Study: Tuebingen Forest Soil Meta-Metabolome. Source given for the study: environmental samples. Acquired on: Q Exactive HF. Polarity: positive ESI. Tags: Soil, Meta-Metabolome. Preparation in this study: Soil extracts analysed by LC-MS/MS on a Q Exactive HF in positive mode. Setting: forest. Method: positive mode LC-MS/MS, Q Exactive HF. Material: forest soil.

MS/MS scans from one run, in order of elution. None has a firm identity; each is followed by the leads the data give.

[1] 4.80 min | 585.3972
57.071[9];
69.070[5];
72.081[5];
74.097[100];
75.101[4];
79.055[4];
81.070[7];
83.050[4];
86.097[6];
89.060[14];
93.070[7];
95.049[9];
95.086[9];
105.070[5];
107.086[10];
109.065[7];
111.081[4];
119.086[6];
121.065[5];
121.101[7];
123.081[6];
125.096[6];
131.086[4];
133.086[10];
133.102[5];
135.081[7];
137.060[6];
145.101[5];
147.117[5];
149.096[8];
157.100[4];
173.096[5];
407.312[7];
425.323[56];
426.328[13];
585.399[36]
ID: Tentative composition C30H58NaO9+. This spectrum alone may not be enough to confirm it.

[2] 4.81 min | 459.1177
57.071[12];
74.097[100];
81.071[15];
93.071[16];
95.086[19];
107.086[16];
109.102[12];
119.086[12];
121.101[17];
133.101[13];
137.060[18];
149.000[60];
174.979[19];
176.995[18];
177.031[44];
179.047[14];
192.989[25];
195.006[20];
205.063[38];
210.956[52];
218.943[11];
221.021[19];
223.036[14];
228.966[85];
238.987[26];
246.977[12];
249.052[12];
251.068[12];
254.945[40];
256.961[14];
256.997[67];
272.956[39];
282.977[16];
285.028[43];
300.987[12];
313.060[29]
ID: Precursor loses C6H10O4 to 313.060. Small ions: 119.086 C9H11+, 109.102 C8H13+, 107.086 C8H11+, 95.086 C7H11+. No formula scored well. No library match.

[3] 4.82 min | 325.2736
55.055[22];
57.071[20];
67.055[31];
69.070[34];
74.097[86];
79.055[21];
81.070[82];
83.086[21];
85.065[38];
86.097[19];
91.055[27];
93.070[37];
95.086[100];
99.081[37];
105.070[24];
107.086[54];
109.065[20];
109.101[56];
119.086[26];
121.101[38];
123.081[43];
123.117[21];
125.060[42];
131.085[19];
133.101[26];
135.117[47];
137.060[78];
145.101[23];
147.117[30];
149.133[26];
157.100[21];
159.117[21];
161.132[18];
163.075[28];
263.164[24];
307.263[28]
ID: Precursor loses H2O to 307.263. Small ions: 149.133 C11H17+, 125.060 C7H9O2+, 123.081 C8H11O+, 119.086 C9H11+, 109.101 C8H13+, 109.065 C7H9O+, 107.086 C8H11+, 105.070 C8H9+, 99.081 C6H11O+, 95.086 C7H11+, 93.070 C7H9+, 91.055 C7H7+, 86.097 C5H12N+, 85.065 C5H9O+, 83.086 C6H11+, 81.070 C6H9+, 79.055 C6H7+, 74.097 C4H12N+, 69.070 C5H9+. Often a marker: 91.055 (benzyl or tropylium), 86.097 (leucine or isoleucine immonium); isomers are possible. No formula scored well. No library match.

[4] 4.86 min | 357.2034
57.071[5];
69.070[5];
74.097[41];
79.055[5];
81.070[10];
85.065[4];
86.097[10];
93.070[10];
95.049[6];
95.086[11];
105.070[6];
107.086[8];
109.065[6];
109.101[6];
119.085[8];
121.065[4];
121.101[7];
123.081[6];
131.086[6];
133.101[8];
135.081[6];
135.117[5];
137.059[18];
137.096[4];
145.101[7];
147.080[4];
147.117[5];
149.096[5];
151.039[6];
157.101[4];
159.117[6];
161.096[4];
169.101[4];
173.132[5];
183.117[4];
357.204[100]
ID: Small ions: 173.132 C13H17+, 151.039 C8H7O3+, 149.096 C10H13O+, 137.096 C9H13O+, 135.081 C9H11O+, 123.081 C8H11O+, 121.065 C8H9O+, 119.085 C9H11+, 109.101 C8H13+, 109.065 C7H9O+, 107.086 C8H11+, 105.070 C8H9+, 95.086 C7H11+, 95.049 C6H7O+, 93.070 C7H9+, 86.097 C5H12N+, 85.065 C5H9O+, 79.055 C6H7+. Often a marker: 86.097 (leucine or isoleucine immonium); isomers are possible. No formula scored well. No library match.

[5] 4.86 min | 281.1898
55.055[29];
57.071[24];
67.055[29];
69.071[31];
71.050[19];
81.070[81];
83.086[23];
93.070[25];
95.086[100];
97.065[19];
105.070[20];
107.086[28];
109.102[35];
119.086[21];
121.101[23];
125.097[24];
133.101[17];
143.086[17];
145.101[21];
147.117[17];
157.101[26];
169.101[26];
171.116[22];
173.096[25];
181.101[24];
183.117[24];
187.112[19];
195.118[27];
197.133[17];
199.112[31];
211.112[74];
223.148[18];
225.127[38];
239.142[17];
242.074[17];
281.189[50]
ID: Tentative composition C20H25O+.
Peak assignments: 55.055 C4H7+ | 57.071 C4H9+ | 67.055 C5H7+ | 69.071 C5H9+ | 71.050 C4H7O+ | 81.070 C6H9+ | 83.086 C6H11+ | 93.070 C7H9+ | 95.086 C7H11+ | 97.065 C6H9O+ | 105.070 C8H9+ | 107.086 C8H11+ | 109.102 C8H13+ | 119.086 C9H11+ | 125.097 C8H13O+ | 143.086 C11H11+ | 157.101 C12H13+ | 169.101 C13H13+ | 171.116 C13H15+ | 173.096 C12H13O+ | 181.101 C14H13+ | 183.117 C14H15+ | 187.112 C13H15O+ | 195.118 C15H15+ | 197.133 C15H17+ | 199.112 C14H15O+ | 211.112 C15H15O+ | 223.148 C17H19+ | 225.127 C16H17O+ | 239.142 C17H19O+ | 281.189 C20H25O+ (precursor)

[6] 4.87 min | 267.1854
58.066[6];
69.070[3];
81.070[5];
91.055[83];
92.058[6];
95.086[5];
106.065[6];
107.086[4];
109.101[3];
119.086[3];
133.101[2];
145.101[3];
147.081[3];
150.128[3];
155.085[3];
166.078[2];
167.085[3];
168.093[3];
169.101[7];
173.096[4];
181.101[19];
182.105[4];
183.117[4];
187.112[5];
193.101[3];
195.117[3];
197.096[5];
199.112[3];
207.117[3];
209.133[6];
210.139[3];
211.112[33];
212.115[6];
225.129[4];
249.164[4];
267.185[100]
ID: Ion C18H23N2+, likely [M+H]+ of C18H22N2; structure open. Class: Benzene and substituted derivatives.
Peak assignments: 58.066 C3H8N+ | 81.070 C6H9+ | 91.055 C7H7+ | 95.086 C7H11+ | 106.065 C7H8N+ | 107.086 C8H11+ | 150.128 C10H16N+ | 169.101 C13H13+ | 181.101 C14H13+ | 183.117 C14H15+ | 209.133 C16H17+ | 267.185 C18H23N2+ (precursor)

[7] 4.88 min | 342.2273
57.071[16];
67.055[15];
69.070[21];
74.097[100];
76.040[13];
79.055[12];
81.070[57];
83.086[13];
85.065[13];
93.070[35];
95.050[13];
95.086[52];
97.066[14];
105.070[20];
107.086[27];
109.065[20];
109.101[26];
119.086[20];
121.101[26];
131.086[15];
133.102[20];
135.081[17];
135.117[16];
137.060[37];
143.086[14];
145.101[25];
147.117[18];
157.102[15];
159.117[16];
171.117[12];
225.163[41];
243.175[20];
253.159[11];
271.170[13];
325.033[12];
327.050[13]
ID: Tentative composition C18H32NO5+.
Peak assignments: 57.071 C4H9+ | 67.055 C5H7+ | 69.070 C5H9+ | 79.055 C6H7+ | 81.070 C6H9+ | 83.086 C6H11+ | 85.065 C5H9O+ | 93.070 C7H9+ | 95.050 C6H7O+ | 95.086 C7H11+ | 97.066 C6H9O+ | 105.070 C8H9+ | 107.086 C8H11+ | 109.065 C7H9O+ | 109.101 C8H13+ | 119.086 C9H11+ | 135.081 C9H11O+ | 137.060 C8H9O2+ | 143.086 C11H11+ | 157.102 C12H13+ | 171.117 C13H15+ | 225.163 C17H21+ | 243.175 C17H23O+ | 253.159 C18H21O+ | 271.170 C18H23O2+

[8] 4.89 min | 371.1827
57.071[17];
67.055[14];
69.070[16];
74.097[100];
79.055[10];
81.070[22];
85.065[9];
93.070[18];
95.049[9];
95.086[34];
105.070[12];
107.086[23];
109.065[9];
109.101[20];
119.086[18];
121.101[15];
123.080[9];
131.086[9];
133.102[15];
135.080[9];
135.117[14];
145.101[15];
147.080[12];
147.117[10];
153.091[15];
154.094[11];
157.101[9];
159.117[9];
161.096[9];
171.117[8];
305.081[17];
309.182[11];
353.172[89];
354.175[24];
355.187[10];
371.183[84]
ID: Tentative composition C20H28NaO5+.
Peak assignments: 57.071 C4H9+ | 67.055 C5H7+ | 69.070 C5H9+ | 79.055 C6H7+ | 81.070 C6H9+ | 85.065 C5H9O+ | 93.070 C7H9+ | 95.049 C6H7O+ | 95.086 C7H11+ | 105.070 C8H9+ | 107.086 C8H11+ | 109.065 C7H9O+ | 109.101 C8H13+ | 119.086 C9H11+ | 123.080 C8H11O+ | 135.080 C9H11O+ | 147.080 C10H11O+ | 153.091 C9H13O2+ | 157.101 C12H13+ | 161.096 C11H13O+ | 171.117 C13H15+ | 309.182 C19H26NaO2+ | 353.172 C20H26NaO4+ | 371.183 C20H28NaO5+ (precursor)

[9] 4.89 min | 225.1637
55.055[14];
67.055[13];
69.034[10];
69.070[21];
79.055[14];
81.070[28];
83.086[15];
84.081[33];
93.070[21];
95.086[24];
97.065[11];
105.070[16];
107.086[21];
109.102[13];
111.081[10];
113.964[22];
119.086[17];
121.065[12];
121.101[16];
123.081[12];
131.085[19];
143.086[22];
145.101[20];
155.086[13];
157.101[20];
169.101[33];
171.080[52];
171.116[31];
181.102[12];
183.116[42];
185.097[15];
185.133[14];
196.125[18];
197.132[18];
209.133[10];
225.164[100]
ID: Precursor loses C2H4 to 197.132, C3H6 to 183.116, C4H8 to 169.101, C5H8 to 157.101. Small ions: 171.116 C13H15+, 169.101 C13H13+, 157.101 C12H13+, 155.086 C12H11+, 143.086 C11H11+, 119.086 C9H11+, 109.102 C8H13+, 107.086 C8H11+, 105.070 C8H9+, 95.086 C7H11+, 93.070 C7H9+, 81.070 C6H9+. No formula scored well. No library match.

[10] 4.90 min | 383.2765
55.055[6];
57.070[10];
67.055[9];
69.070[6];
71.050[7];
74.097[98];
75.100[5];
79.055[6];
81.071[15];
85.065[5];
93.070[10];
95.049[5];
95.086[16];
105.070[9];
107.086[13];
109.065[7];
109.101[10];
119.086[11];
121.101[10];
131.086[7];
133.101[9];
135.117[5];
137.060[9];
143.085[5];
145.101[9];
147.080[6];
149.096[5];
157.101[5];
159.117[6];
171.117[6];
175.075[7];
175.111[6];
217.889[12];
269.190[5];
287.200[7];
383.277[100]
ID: Small ions: 171.117 C13H15+, 157.101 C12H13+, 149.096 C10H13O+, 147.080 C10H11O+, 143.085 C11H11+, 137.060 C8H9O2+, 119.086 C9H11+, 109.101 C8H13+, 109.065 C7H9O+, 107.086 C8H11+, 105.070 C8H9+, 95.086 C7H11+, 95.049 C6H7O+, 93.070 C7H9+, 85.065 C5H9O+, 79.055 C6H7+, 74.097 C4H12N+, 71.050 C4H7O+, 69.070 C5H9+. No formula scored well. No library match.

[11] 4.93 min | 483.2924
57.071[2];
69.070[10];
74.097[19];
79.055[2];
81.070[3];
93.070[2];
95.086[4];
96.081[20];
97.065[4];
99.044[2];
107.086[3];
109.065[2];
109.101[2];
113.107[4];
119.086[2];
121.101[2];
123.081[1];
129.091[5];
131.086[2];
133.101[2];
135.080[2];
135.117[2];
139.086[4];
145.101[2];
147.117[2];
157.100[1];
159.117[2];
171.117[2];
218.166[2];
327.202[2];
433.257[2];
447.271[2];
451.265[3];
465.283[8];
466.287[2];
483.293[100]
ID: Precursor loses H2O to 465.283. Small ions: 171.117 C13H15+, 139.086 C7H11N2O+, 135.080 C9H11O+, 129.091 C7H13O2+, 123.081 C8H11O+, 119.086 C9H11+, 113.107 C6H13N2+, 109.101 C8H13+, 109.065 C7H9O+, 107.086 C8H11+, 99.044 C5H7O2+, 97.065 C6H9O+, 96.081 C6H10N+, 95.086 C7H11+, 93.070 C7H9+, 81.070 C6H9+, 79.055 C6H7+. No formula scored well. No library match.

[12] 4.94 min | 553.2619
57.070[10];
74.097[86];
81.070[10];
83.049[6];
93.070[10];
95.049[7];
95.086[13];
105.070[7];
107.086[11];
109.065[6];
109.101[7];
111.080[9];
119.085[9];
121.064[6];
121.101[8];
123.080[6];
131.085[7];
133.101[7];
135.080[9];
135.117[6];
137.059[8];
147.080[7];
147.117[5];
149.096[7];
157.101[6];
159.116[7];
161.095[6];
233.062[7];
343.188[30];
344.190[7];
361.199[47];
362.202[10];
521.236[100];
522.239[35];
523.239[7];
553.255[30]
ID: Precursor loses CH4O to 521.236. Small ions: 157.101 C12H13+, 135.080 C9H11O+, 121.064 C8H9O+, 119.085 C9H11+, 111.080 C7H11O+, 109.101 C8H13+, 109.065 C7H9O+, 107.086 C8H11+, 105.070 C8H9+, 95.086 C7H11+, 95.049 C6H7O+, 93.070 C7H9+, 83.049 C5H7O+, 81.070 C6H9+. No formula scored well. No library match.

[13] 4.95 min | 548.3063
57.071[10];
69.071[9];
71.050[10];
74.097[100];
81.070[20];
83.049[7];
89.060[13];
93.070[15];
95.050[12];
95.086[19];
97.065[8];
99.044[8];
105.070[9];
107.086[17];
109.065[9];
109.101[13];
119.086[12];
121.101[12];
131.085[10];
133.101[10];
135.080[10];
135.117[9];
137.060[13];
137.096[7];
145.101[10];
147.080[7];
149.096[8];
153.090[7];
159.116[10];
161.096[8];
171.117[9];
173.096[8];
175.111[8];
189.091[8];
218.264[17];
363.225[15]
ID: Tentative composition C26H46NO11+.
Peak assignments: 57.071 C4H9+ | 69.071 C5H9+ | 71.050 C4H7O+ | 81.070 C6H9+ | 83.049 C5H7O+ | 89.060 C4H9O2+ | 93.070 C7H9+ | 95.050 C6H7O+ | 95.086 C7H11+ | 97.065 C6H9O+ | 99.044 C5H7O2+ | 105.070 C8H9+ | 107.086 C8H11+ | 109.065 C7H9O+ | 109.101 C8H13+ | 119.086 C9H11+ | 135.080 C9H11O+ | 137.060 C8H9O2+ | 137.096 C9H13O+ | 147.080 C10H11O+ | 149.096 C10H13O+ | 153.090 C9H13O2+ | 161.096 C11H13O+ | 171.117 C13H15+ | 173.096 C12H13O+ | 175.111 C12H15O+ | 189.091 C12H13O2+

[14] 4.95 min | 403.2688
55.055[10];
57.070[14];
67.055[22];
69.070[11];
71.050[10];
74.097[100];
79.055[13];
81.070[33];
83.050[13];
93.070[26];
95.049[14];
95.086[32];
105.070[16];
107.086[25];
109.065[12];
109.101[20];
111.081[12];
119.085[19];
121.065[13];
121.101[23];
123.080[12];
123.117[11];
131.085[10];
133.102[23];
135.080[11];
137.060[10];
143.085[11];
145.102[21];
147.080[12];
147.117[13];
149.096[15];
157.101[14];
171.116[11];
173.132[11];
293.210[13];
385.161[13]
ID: Tentative composition C21H39O7+. This scan alone may not settle the call.
Peak assignments: 55.055 C4H7+ | 57.070 C4H9+ | 67.055 C5H7+ | 69.070 C5H9+ | 71.050 C4H7O+ | 79.055 C6H7+ | 81.070 C6H9+ | 83.050 C5H7O+ | 93.070 C7H9+ | 95.049 C6H7O+ | 95.086 C7H11+ | 105.070 C8H9+ | 107.086 C8H11+ | 109.065 C7H9O+ | 109.101 C8H13+ | 111.081 C7H11O+ | 119.085 C9H11+ | 121.065 C8H9O+ | 123.080 C8H11O+ | 135.080 C9H11O+ | 137.060 C8H9O2+ | 143.085 C11H11+ | 147.080 C10H11O+ | 149.096 C10H13O+ | 157.101 C12H13+ | 173.132 C13H17+

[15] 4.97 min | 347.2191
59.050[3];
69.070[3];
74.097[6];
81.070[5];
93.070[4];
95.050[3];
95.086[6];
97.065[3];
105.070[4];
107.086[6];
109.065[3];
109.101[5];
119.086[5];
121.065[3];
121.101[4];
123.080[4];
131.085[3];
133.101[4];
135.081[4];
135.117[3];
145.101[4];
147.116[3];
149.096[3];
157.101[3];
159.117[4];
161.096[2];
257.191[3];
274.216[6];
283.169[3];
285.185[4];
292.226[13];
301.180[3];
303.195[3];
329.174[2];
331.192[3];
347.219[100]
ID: Tentative composition C19H32NaO4+. Another ion of the same compound would help confirm this.
Peak assignments: 59.050 C3H7O+ | 69.070 C5H9+ | 81.070 C6H9+ | 93.070 C7H9+ | 95.050 C6H7O+ | 95.086 C7H11+ | 97.065 C6H9O+ | 105.070 C8H9+ | 107.086 C8H11+ | 109.065 C7H9O+ | 109.101 C8H13+ | 119.086 C9H11+ | 121.065 C8H9O+ | 123.080 C8H11O+ | 135.081 C9H11O+ | 149.096 C10H13O+ | 157.101 C12H13+ | 161.096 C11H13O+ | 257.191 C18H25O+ | 347.219 C19H32NaO4+ (precursor)

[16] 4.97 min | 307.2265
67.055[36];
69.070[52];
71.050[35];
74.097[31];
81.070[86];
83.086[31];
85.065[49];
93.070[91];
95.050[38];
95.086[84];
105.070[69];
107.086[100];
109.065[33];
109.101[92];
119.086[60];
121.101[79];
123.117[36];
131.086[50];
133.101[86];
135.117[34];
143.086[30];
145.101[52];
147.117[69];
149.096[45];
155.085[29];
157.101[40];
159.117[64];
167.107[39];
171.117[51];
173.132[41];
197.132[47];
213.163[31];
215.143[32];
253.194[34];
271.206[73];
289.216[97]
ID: Ion C19H31O3+, likely [M+H]+ of C19H30O3; structure open.
Peak assignments: 67.055 C5H7+ | 69.070 C5H9+ | 71.050 C4H7O+ | 81.070 C6H9+ | 83.086 C6H11+ | 85.065 C5H9O+ | 93.070 C7H9+ | 95.050 C6H7O+ | 95.086 C7H11+ | 105.070 C8H9+ | 107.086 C8H11+ | 109.065 C7H9O+ | 109.101 C8H13+ | 119.086 C9H11+ | 143.086 C11H11+ | 149.096 C10H13O+ | 155.085 C12H11+ | 157.101 C12H13+ | 167.107 C10H15O2+ | 173.132 C13H17+ | 213.163 C16H21+ | 271.206 C19H27O+ | 289.216 C19H29O2+
